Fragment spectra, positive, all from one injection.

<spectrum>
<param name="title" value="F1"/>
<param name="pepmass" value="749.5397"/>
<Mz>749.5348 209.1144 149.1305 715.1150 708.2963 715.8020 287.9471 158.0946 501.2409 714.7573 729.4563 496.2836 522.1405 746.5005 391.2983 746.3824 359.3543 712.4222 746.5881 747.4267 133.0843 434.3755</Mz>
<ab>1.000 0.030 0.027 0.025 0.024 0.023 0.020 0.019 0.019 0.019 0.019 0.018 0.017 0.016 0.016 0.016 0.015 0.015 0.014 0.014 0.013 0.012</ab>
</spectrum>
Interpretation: Ion formula probably C38H78NaO12+. This ion alone may not settle the call. Retention 7.7 min.

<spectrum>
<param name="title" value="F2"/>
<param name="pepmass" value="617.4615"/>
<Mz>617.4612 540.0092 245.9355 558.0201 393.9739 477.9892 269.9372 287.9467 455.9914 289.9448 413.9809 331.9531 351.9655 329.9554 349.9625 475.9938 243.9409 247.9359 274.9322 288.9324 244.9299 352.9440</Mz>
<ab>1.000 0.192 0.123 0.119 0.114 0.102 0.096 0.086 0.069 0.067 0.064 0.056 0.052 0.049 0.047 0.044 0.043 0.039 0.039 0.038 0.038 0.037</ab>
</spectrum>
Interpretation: Ion formula probably C32H66NaO9+. This ion alone may not settle the call. Retention 7.7 min.

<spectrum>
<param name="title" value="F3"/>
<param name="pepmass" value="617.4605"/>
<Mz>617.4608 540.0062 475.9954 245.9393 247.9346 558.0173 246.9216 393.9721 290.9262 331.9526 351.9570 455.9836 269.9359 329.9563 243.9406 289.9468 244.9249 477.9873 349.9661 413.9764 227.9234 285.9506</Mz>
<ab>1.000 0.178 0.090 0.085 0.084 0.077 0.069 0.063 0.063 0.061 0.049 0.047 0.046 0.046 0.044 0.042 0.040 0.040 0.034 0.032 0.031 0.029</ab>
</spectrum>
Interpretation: Ion formula probably C32H66NaO9+. This ion alone may not settle the call. Retention 7.7 min.
